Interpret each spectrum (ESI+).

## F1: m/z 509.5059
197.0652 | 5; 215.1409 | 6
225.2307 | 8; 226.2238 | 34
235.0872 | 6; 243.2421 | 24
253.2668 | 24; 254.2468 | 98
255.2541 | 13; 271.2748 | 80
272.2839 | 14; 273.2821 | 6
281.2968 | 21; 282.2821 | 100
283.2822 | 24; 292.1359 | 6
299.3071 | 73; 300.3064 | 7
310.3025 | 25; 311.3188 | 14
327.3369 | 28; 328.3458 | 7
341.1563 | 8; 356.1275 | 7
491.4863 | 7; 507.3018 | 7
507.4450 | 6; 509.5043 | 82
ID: Likely formula C32H64N2O2 ([M+H]+, ion C32H65N2O2+). Likely class: Fatty Acyls. Confidence 0.89. It comes off at 560 s.
Possible structures for C32H64N2O2 [M+H]+ (probability): N-[2-(tetradecanoylamino)ethyl]hexadecanamide, CCCCCCCCCCCCCCCC(=O)NCCNC(=O)CCCCCCCCCCCCC, p=50%; other, p=50%
Annotated peaks: 243.2421: C14H31N2O+; 254.2468: C16H32NO+; 271.2748: C16H35N2O+; 281.2968: C18H37N2+; 282.2821: C18H36NO+; 299.3071: C18H39N2O+; 327.3369: C20H43N2O+; 509.5043: precursor

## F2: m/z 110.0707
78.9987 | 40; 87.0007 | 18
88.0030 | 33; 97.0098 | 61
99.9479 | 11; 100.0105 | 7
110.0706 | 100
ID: Likely formula C5H7N3 ([M+H]+, ion C5H8N3+). It comes off at 579 s.

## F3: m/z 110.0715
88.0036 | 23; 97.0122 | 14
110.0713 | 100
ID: Likely formula C5H7N3 ([M+H]+, ion C5H8N3+). It comes off at 593 s.

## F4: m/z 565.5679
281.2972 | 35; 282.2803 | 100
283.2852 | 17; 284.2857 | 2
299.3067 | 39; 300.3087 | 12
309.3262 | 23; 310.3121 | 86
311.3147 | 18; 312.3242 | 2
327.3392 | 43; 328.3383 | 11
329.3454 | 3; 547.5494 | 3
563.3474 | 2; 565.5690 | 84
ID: [M+H]+ of C36H72N2O2; probably N-[2-(hexadecanoylamino)ethyl]octadecanamide, CCCCCCCCCCCCCCCCCC(=O)NCCNC(=O)CCCCCCCCCCCCCCC or a near isomer. Likely class: Fatty Acyls. Confidence 0.73. It comes off at 572 s.
Possible structures for C36H72N2O2 [M+H]+ (probability): N-[2-(hexadecanoylamino)ethyl]octadecanamide, CCCCCCCCCCCCCCCCCC(=O)NCCNC(=O)CCCCCCCCCCCCCCC, p=73%; other, p=27%
Annotated peaks: 281.2972: C18H37N2+; 282.2803: C18H36NO+; 299.3067: C18H39N2O+; 309.3262: C20H41N2+; 310.3121: C20H40NO+; 327.3392: C20H43N2O+; 565.5690: precursor

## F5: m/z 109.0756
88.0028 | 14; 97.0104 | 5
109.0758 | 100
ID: Tentative composition C6H9N2+. It comes off at 576 s.

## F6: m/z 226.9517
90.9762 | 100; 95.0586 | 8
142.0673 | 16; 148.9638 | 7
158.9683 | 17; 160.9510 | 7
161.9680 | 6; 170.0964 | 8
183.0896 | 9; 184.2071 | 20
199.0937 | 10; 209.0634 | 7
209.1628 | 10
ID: Likely salt cluster ion: C3H3O6Na4+. Confidence 0.97. It comes off at 594 s.

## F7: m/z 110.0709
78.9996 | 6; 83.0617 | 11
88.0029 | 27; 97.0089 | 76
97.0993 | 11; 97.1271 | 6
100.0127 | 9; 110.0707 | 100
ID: Likely formula C5H7N3 ([M+H]+, ion C5H8N3+). It comes off at 588 s.

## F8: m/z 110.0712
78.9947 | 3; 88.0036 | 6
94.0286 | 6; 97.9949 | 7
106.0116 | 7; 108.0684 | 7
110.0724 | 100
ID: Likely formula C5H7N3 ([M+H]+, ion C5H8N3+). It comes off at 594 s.

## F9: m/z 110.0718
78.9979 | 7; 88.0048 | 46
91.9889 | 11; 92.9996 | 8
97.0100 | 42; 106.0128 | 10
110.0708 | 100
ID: Likely formula C5H7N3 ([M+H]+, ion C5H8N3+). It comes off at 583 s.

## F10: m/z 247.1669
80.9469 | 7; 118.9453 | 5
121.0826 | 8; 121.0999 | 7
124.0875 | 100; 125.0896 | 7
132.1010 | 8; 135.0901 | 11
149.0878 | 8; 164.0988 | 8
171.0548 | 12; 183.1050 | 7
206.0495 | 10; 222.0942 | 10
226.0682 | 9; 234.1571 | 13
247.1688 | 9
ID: Tentative composition C12H19N6+. A better scan would help confirm this. Confidence 0.90. It comes off at 588 s.
Annotated peaks: 124.0875: C6H10N3+; 247.1688: precursor

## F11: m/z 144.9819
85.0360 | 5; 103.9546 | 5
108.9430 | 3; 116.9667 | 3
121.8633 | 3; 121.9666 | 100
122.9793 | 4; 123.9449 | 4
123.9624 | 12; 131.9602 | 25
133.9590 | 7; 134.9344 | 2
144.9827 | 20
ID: Reads as inorganic or metal-containing ion. Confidence 0.80. It comes off at 584 s.

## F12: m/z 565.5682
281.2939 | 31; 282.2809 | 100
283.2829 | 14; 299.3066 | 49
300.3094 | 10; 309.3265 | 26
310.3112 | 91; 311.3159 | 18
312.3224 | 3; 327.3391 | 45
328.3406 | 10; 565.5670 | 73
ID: [M+H]+ of C36H72N2O2; probably N-[2-(hexadecanoylamino)ethyl]octadecanamide, CCCCCCCCCCCCCCCCCC(=O)NCCNC(=O)CCCCCCCCCCCCCCC or a near isomer. Confidence 0.73. It comes off at 573 s.
Possible structures for C36H72N2O2 [M+H]+ (probability): N-[2-(hexadecanoylamino)ethyl]octadecanamide, CCCCCCCCCCCCCCCCCC(=O)NCCNC(=O)CCCCCCCCCCCCCCC, p=73%; other, p=27%
Annotated peaks: 281.2939: C18H37N2+; 282.2809: C18H36NO+; 299.3066: C18H39N2O+; 309.3265: C20H41N2+; 310.3112: C20H40NO+; 327.3391: C20H43N2O+; 565.5670: precursor

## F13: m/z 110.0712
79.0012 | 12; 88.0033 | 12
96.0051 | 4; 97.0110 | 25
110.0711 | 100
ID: Likely formula C5H7N3 ([M+H]+, ion C5H8N3+). It comes off at 592 s.

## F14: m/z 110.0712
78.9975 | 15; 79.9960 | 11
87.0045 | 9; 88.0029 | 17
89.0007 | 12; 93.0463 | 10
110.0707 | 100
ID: The ion is C5H8N3+. A better scan would help confirm this. It comes off at 595 s.

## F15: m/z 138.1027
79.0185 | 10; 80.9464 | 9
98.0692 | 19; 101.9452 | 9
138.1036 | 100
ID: Likely formula C7H11N3 ([M+H]+, ion C7H12N3+). It comes off at 595 s.

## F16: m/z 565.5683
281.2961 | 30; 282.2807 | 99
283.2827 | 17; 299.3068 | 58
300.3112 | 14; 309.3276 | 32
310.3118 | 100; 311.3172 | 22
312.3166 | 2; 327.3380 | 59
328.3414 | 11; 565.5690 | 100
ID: [M+H]+ of C36H72N2O2; probably N-[2-(hexadecanoylamino)ethyl]octadecanamide, CCCCCCCCCCCCCCCCCC(=O)NCCNC(=O)CCCCCCCCCCCCCCC or a near isomer. Confidence 0.73. It comes off at 574 s.
Possible structures for C36H72N2O2 [M+H]+ (probability): N-[2-(hexadecanoylamino)ethyl]octadecanamide, CCCCCCCCCCCCCCCCCC(=O)NCCNC(=O)CCCCCCCCCCCCCCC, p=73%; other, p=27%
Annotated peaks: 281.2961: C18H37N2+; 282.2807: C18H36NO+; 299.3068: C18H39N2O+; 309.3276: C20H41N2+; 310.3118: C20H40NO+; 327.3380: C20H43N2O+; 565.5690: precursor

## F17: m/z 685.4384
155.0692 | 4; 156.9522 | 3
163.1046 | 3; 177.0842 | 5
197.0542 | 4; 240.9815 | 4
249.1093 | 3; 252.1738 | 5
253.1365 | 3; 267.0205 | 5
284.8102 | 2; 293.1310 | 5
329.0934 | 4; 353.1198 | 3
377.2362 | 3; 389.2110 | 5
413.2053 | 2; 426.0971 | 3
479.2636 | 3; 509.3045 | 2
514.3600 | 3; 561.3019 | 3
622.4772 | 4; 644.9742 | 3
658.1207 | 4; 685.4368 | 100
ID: Tentative composition C42H63NaO4P+. A better scan would help confirm this. It comes off at 575 s.

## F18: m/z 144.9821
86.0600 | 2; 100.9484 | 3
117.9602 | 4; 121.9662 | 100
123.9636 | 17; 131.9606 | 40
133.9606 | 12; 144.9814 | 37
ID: Reads as inorganic or metal-containing ion. Confidence 0.80. It comes off at 583 s.

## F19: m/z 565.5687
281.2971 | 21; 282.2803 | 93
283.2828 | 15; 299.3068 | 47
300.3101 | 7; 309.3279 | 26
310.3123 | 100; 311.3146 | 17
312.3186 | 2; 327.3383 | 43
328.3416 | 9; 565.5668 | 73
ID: [M+H]+ of C36H72N2O2; probably N-[2-(hexadecanoylamino)ethyl]octadecanamide, CCCCCCCCCCCCCCCCCC(=O)NCCNC(=O)CCCCCCCCCCCCCCC or a near isomer. Confidence 0.73. It comes off at 573 s.
Possible structures for C36H72N2O2 [M+H]+ (probability): N-[2-(hexadecanoylamino)ethyl]octadecanamide, CCCCCCCCCCCCCCCCCC(=O)NCCNC(=O)CCCCCCCCCCCCCCC, p=73%; other, p=27%
Annotated peaks: 281.2971: C18H37N2+; 282.2803: C18H36NO+; 299.3068: C18H39N2O+; 309.3279: C20H41N2+; 310.3123: C20H40NO+; 327.3383: C20H43N2O+; 565.5668: precursor

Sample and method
Species named by the depositors: Homo sapiens
Acquired on: maXis
Preparation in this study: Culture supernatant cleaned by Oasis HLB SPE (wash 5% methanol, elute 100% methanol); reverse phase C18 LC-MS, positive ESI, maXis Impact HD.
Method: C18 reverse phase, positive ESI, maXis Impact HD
Setting: anaerobic
Material: culture supernatant
Strain: Treponema denticola US-Trep
Extract: SPE, 100% methanol elution
Medium: tryptic soy broth
Data set: HMP cultures full set
